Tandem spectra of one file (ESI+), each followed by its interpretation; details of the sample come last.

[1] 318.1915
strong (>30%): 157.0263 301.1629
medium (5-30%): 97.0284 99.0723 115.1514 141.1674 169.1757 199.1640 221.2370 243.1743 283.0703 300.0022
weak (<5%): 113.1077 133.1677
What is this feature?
Ion formula C15H28NO6+; adduct and structure open. This scan alone may not settle the call. Eluted at 130 s.

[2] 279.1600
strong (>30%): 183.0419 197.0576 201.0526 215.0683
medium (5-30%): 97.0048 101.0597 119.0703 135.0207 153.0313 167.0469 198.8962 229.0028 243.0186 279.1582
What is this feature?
Ion formula C16H23O4+; adduct and structure open. This scan alone may not settle the call. Some main peaks are unassigned, so the spectrum may be mixed. Eluted at 131 s.

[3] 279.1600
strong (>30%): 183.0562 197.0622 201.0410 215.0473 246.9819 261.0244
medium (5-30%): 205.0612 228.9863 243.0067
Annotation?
Ion formula probably C16H23O4+. This scan alone may not settle the call. Some main peaks are unassigned, so the spectrum may be mixed. Eluted at 132 s.

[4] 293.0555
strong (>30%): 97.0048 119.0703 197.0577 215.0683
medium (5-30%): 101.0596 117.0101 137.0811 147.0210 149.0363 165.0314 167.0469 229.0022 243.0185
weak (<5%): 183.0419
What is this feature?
Tentative formulas, best first: C7H19O8P2+ (98% of fragment height); C12H15NaO5P+ (98% of fragment height). Fragments with one fitting formula: 119.0703 C5H11O3+. Eluted at 137 s.

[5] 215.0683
strong (>30%): 97.0048 [CH6O3P+ (loss of C5H10O3)] 119.0704 [C5H11O3+ (loss of CH5O3P)]
medium (5-30%): 101.0597 [C5H9O2+ (loss of CH7O4P)] 137.0810 165.0314 [C5H10O4P+ (loss of CH6O2)] 168.0771 215.0685 [C6H16O6P+ precursor]
What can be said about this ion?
Ion formula probably C6H16O6P+. Likely class: Organic phosphonic acids and derivatives. Estimated probability 0.68. Eluted at 138 s.

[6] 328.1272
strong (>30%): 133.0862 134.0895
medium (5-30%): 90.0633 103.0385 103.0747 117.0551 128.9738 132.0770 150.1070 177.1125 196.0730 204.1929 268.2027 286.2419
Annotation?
Fragments with one fitting formula: 133.0862 C6H13O3+, 117.0551 C5H9O3+, 103.0385 C4H7O3+. Possible markers: 133.0862 (polyethylene glycol unit). Eluted at 142 s.

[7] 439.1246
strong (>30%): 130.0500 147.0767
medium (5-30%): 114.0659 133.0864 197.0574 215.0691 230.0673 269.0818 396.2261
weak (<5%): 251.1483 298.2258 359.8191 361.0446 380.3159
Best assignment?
Fragments with one fitting formula: 147.0767 C5H11N2O3+, 133.0864 C6H13O3+, 130.0500 C5H8NO3+, 114.0659 C4H8N3O+. Eluted at 144 s.

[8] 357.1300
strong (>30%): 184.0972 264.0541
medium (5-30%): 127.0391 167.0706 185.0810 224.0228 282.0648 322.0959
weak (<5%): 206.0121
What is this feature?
Tentative formulas, best first: C15H21N2O8+ (60% of fragment height). Fragments with one fitting formula: 127.0391 C6H7O3+. Eluted at 145 s.

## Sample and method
Instrument: LTQ Velos ETD
This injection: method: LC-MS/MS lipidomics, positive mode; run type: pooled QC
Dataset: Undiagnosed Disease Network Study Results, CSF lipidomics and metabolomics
